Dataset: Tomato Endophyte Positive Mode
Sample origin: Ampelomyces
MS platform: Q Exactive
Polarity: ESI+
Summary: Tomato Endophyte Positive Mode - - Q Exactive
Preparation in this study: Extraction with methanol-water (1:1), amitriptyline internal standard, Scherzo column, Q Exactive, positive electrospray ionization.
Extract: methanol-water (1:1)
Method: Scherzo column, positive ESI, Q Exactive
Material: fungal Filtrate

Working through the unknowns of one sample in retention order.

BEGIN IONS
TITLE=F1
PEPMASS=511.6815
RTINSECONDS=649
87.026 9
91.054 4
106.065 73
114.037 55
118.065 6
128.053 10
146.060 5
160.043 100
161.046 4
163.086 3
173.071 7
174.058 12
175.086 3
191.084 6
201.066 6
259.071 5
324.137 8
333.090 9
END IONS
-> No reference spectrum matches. Formula: undetermined. Fragments with one fitting formula: 118.065 C8H8N+, 106.065 C7H8N+.

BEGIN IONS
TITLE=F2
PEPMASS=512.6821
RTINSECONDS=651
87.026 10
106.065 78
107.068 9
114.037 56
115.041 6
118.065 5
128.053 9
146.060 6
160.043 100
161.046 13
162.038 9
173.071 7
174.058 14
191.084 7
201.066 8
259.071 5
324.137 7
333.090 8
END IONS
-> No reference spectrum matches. Formula: undetermined. Fragments with one fitting formula: 118.065 C8H8N+, 106.065 C7H8N+.

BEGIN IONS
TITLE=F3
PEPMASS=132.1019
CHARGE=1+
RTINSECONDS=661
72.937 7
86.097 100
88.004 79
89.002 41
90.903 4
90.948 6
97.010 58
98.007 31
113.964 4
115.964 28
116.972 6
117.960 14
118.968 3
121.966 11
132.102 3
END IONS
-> Ion C6H14NO2+, likely [M+H]+ of C6H13NO2; structure open. Some main peaks are unassigned, so the spectrum may be mixed.

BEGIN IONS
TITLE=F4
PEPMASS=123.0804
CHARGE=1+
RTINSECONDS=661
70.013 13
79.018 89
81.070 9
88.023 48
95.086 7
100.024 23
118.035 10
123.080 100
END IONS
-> Ion C8H11O+, likely [M+H]+ of C8H10O; structure open.

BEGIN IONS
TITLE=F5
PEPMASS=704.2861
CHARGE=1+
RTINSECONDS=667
106.065 100 C7H8N+
118.065 3
128.053 10 C6H10NS+
147.092 3
163.087 8 C9H11N2O+
174.058 17 C7H12NO2S+
175.087 5 C10H11N2O+
191.084 8
194.096 4
251.117 5
279.113 6
307.110 5
324.137 13
381.158 12
486.214 6
514.210 7
704.288 4 C35H42N7O7S+ (precursor)
END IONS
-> Ion C35H42N7O7S+, likely [M+H]+ of C35H41N7O7S; structure open.

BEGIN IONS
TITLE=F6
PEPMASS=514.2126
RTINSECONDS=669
106.065 100 C7H8N+
107.068 12
114.037 24 C5H8NS+
116.033 12
118.065 6 C8H8N+
128.053 12 C6H10NS+
146.060 6 C9H8NO+
160.043 48 C6H10NO2S+
161.046 13
162.038 23 C9H8NS+
163.086 6 C9H11N2O+
174.058 22 C7H12NO2S+
175.087 6 C10H11N2O+
191.084 13 C7H15N2O2S+
201.065 6
307.110 6
324.137 21
514.210 7 C25H32N5O5S+ (precursor)
END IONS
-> Ion C25H32N5O5S+, likely [M+H]+ of C25H31N5O5S; structure open.
Possible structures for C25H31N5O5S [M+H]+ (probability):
CC1(C)SC(CNC(=O)C(NC(=O)CNC(=O)C(N)c2ccccc2)c2ccccc2)NC1C(=O)O (in silico): 0.11
not listed: 0.89

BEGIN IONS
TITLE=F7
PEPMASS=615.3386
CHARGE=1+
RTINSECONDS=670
72.081 50 C4H10N+
106.065 5 C7H8N+
143.118 14 C7H15N2O+
148.076 100 C9H10NO+
171.113 12 C8H15N2O2+
171.149 6 C9H19N2O+
174.092 5 C11H12NO+
256.169 6 C17H22NO+
274.180 52 C17H24NO2+
300.159 11 C18H22NO3+
300.195 5 C19H26NO2+
318.170 45 C18H24NO4+
345.218 11 C20H29N2O3+
373.212 11 C21H29N2O4+
389.207 7 C21H29N2O5+
417.197 7 C17H29N4O8+
472.282 5
516.269 9 C27H38N3O7+ (C5H9NO lost)
END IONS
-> Best ion formula, uncertain: C32H47N4O8+.

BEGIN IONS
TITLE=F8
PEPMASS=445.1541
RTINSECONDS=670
87.026 11 C4H7S+
91.054 7 C7H7+
106.065 83 C7H8N+
114.037 55 C5H8NS+
118.065 10 C8H8N+
128.053 7 C6H10NS+
146.060 10 C9H8NO+
157.076 6 C10H9N2+
160.043 100 C6H10NO2S+
163.087 9 C9H11N2O+
173.071 10 C10H9N2O+
174.058 7 C7H12NO2S+
175.087 6 C10H11N2O+
191.082 7 C10H11N2O2+
201.066 11
213.066 5
259.071 5 C13H11N2O4+
333.090 17 C16H17N2O4S+
END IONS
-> Best ion formula, uncertain: C21H25N4O5S+.

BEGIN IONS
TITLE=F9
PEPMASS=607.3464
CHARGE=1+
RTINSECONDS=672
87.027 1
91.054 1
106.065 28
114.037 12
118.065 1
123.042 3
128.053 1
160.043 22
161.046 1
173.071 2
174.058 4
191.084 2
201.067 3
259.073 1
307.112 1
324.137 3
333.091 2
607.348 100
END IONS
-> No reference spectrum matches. Formula: undetermined. Fragments with one fitting formula: 106.065 C7H8N+, 91.054 C7H7+.

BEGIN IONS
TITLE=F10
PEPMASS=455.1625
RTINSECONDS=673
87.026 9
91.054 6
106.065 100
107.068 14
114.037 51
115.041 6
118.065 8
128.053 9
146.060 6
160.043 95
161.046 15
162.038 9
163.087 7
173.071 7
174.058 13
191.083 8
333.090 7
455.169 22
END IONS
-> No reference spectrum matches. Formula: undetermined. Fragments with one fitting formula: 118.065 C8H8N+, 106.065 C7H8N+, 91.054 C7H7+.

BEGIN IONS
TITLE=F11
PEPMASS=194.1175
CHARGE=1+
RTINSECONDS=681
107.049 11 C7H7O+ (C4H9NO lost)
135.044 92 C8H7O2+ (C3H9N lost)
194.118 100 C11H16NO2+ (precursor)
END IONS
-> [M]+ of C11H16NO2; a weak lead is (4-carboxyphenyl)methyl-trimethylazanium, C[N+](C)(C)Cc1ccc(C(=O)O)cc1 or something close to it.
Possible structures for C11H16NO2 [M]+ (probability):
(4-carboxyphenyl)methyl-trimethylazanium, C[N+](C)(C)Cc1ccc(C(=O)O)cc1: 0.45
(3-carboxyphenyl)methyl-trimethylazanium, C[N+](C)(C)Cc1cccc(C(=O)O)c1: 0.06
not listed: 0.49

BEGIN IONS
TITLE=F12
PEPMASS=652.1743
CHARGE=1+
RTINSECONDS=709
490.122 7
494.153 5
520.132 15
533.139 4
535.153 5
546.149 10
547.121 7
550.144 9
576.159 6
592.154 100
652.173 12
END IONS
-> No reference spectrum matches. Formula: undetermined. Precursor loses C2H4O2 to 592.154, C5H8O4 to 520.132.

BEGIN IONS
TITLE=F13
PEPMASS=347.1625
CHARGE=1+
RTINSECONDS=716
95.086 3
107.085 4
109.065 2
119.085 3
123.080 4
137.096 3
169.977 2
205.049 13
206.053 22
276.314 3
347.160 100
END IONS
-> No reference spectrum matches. Formula: undetermined. Fragments with one fitting formula: 137.096 C9H13O+, 123.080 C8H11O+, 119.085 C9H11+, 109.065 C7H9O+, 107.085 C8H11+, 95.086 C7H11+.

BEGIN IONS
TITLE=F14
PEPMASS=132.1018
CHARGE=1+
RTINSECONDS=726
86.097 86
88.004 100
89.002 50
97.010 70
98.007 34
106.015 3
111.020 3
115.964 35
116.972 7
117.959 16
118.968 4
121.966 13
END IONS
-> Ion C6H14NO2+, likely [M+H]+ of C6H13NO2; structure open. Some main peaks are unassigned, so the spectrum may be mixed.

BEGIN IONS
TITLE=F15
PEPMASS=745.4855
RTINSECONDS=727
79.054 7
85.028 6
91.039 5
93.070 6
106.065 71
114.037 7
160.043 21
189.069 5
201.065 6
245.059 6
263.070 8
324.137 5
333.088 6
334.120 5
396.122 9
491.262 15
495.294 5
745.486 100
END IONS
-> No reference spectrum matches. Formula: undetermined. Fragments with one fitting formula: 106.065 C7H8N+, 93.070 C7H9+, 91.039 C3H7O3+, 85.028 C4H5O2+, 79.054 C6H7+.
